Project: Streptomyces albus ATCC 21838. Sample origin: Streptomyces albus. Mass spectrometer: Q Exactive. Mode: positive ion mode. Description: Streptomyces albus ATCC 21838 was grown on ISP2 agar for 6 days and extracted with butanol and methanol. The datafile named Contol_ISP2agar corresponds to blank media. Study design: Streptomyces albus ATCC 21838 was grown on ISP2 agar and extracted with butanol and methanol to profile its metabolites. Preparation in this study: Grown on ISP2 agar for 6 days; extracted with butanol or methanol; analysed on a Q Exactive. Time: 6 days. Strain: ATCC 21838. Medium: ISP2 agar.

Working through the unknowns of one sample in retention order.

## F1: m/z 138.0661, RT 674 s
{"peak_list": [[80.0501,115,"C5H6N+ (CH2N2O lost)"],[81.0456,74,"C4H5N2+ (C2H3NO lost)"],[82.0655,75,"C5H8N+ (CN2O lost)"],[83.0607,108,"C4H7N2+ (C2HNO lost)"],[85.0402,120,"C3H5N2O+ (C3H3N lost)"],[94.0656,79],[95.0609,313,"C5H7N2+ (HNCO lost)"],[96.0561,502,"C4H6N3+ (C2H2O lost)"],[97.0401,777,"C4H5N2O+ (C2H3N lost)"],[97.0764,999],[111.0917,83],[115.0502,92],[121.0762,924],[138.0663,792,"precursor"]]}
Assignment: Tentative composition C6H8N3O+. (p = 0.70)

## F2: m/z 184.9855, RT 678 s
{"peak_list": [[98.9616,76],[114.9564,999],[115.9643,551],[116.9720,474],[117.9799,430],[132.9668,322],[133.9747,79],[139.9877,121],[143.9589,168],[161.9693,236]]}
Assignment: Likely inorganic or metal-containing ion. (p = 0.80)

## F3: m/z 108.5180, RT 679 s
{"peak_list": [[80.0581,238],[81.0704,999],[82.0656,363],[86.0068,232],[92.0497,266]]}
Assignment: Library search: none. No confident formula.

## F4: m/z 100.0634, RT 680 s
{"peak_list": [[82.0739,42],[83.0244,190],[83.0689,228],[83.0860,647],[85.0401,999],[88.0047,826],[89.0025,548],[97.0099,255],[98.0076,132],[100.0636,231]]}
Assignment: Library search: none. No confident formula. By mass alone: 85.0401 C3H5N2O+.

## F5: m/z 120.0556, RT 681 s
{"peak_list": [[91.0549,33],[92.0581,31],[93.0451,385,"C5H5N2+ (HCN lost)"],[104.9185,23],[105.0703,207],[120.0558,999,"precursor"]]}
Assignment: Likely formula C6H5N3 ([M+H]+, ion C6H6N3+). (p = 0.86).
Chance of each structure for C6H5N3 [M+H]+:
- 1H-imidazo[4,5-b]pyridine, c1cnc2nc[nH]c2c1 0.05
- 7H-pyrrolo[2,3-d]pyrimidine, c1ncc2cc[nH]c2n1 0.04
- Pyrazolopyrimidine, c1cnc2ccnn2c1 0.03
- not listed 0.88

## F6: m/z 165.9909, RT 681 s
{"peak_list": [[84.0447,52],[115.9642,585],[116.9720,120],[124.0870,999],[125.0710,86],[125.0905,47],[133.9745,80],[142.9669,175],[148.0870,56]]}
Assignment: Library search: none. No confident formula.

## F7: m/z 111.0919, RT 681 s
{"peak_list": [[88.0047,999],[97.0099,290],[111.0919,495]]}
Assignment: Tentative composition C6H11N2+. Much of the strong signal is not assigned to this ion.

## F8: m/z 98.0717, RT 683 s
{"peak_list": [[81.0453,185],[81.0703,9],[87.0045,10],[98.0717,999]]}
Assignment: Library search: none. Candidate ion formulas, none certain: C4H8N3+ (65% of fragment height). Top candidate: [M+H]+ of C4H7N3. Losses from the precursor: NH3 to 81.0453. By mass alone: 81.0453 C4H5N2+.

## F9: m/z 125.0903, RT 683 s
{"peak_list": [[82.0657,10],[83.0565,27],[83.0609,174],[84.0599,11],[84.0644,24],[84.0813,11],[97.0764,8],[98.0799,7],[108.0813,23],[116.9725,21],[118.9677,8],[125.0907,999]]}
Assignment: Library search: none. No confident formula.

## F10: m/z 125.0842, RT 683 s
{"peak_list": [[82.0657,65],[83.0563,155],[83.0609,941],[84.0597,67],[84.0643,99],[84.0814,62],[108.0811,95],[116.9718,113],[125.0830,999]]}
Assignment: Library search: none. No confident formula. By mass alone: 108.0811 C7H10N+, 84.0814 C5H10N+, 83.0609 C4H7N2+, 82.0657 C5H8N+.

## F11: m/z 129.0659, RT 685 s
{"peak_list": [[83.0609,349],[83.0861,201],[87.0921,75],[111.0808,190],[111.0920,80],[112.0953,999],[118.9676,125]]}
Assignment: Tentative composition C5H9N2O2+. Much of the strong signal is not assigned to this ion.

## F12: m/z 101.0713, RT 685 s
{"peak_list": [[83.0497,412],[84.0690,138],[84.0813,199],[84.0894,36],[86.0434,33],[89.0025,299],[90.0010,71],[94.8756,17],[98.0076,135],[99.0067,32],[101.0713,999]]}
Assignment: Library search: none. No confident formula.

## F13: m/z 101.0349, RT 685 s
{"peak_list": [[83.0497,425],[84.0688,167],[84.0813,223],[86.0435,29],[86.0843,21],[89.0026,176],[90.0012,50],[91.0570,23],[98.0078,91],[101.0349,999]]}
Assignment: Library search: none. No confident formula.

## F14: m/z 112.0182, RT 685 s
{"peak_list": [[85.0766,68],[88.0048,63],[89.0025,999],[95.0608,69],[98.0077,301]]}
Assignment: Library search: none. No confident formula.

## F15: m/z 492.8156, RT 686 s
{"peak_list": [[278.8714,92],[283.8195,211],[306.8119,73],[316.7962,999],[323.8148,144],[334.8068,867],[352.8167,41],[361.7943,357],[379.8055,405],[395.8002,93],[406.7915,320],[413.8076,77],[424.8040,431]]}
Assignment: Likely inorganic or metal-containing ion. (p = 0.80)

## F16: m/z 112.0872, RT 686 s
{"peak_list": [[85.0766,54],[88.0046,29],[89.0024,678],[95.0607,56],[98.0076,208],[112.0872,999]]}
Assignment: Likely formula C5H9N3 ([M+H]+, ion C5H10N3+).

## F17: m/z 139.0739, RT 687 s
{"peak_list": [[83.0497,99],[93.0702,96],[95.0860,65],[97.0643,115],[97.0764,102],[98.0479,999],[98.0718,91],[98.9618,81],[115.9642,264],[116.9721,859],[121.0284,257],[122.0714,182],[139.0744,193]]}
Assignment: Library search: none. No confident formula. Losses from the precursor: C2H2O to 97.0643. By mass alone: 122.0714 C6H8N3+, 97.0764 C5H9N2+, 95.0860 C7H11+, 93.0702 C7H9+, 83.0497 C5H7O+.

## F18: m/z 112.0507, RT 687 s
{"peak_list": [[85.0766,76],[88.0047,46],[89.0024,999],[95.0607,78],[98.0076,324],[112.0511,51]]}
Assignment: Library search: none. No confident formula.

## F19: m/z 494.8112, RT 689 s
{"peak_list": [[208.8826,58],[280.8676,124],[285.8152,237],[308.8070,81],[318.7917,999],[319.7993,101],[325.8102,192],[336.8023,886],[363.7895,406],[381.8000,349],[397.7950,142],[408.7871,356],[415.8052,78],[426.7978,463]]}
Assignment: Likely inorganic or metal-containing ion. (p = 0.80)

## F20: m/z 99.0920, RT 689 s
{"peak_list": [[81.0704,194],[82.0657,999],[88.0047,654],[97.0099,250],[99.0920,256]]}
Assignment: Tentative composition C5H11N2+.

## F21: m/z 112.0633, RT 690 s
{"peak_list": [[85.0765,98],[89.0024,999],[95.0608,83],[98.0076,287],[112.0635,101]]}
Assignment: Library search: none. No confident formula. By mass alone: 95.0608 C5H7N2+.

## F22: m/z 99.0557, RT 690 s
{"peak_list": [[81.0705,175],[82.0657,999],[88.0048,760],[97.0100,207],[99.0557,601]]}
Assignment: The ion is C4H7N2O+. May be an in-source fragment. Much of the strong signal is not assigned to this ion.

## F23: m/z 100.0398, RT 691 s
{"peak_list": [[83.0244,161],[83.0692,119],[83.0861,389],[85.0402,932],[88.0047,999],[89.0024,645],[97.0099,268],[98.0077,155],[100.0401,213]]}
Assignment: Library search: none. No confident formula.

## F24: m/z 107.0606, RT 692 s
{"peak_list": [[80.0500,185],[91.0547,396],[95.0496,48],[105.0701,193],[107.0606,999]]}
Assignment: Tentative composition C6H7N2+. May be an in-source fragment.

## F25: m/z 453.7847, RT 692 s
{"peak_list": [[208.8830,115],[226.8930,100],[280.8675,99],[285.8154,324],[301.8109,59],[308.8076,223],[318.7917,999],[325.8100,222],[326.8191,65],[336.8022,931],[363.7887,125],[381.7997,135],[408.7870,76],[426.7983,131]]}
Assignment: Likely inorganic or metal-containing ion. (p = 0.80)

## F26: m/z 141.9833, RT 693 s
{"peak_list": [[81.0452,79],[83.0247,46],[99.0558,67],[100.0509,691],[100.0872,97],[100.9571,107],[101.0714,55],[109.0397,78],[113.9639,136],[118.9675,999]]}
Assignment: Likely inorganic or metal-containing ion. This scan alone may not settle the call. (p = 0.78)

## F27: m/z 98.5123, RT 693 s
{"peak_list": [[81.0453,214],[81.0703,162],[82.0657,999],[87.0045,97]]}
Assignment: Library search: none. No confident formula.

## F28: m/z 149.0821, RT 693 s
{"peak_list": [[81.0455,98,"C4H5N2+ (C3H4N2 lost)"],[85.0403,49],[93.0706,86],[107.0607,140,"C6H7N2+ (CH2N2 lost)"],[108.0559,178,"C5H6N3+ (C2H3N lost)"],[108.0685,313,"C6H8N2+•"],[121.0286,606],[121.1010,26],[121.9662,89],[122.0715,536,"C6H8N3+ (HCN lost)"],[123.9643,33],[131.0486,25],[140.0816,164],[149.0823,999,"precursor"]]}
Assignment: Likely formula C7H8N4 ([M+H]+, ion C7H9N4+). (p = 0.85)

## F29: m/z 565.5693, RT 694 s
{"peak_list": [[281.2947,224,"C18H37N2+"],[282.2789,972,"C18H36NO+"],[299.3051,120,"C18H39N2O+"],[309.3254,225],[310.3099,999,"C20H40NO+"],[327.3365,94,"C20H43N2O+"]]}
Assignment: Tentatively N-[2-(hexadecanoylamino)ethyl]octadecanamide, CCCCCCCCCCCCCCCCCC(=O)NCCNC(=O)CCCCCCCCCCCCCCC or a related isomer (C36H72N2O2, [M+H]+). Likely class: Fatty Acyls. (p = 0.54).
Chance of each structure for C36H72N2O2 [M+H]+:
- N-[2-(hexadecanoylamino)ethyl]octadecanamide, CCCCCCCCCCCCCCCCCC(=O)NCCNC(=O)CCCCCCCCCCCCCCC 0.54
- not listed 0.46
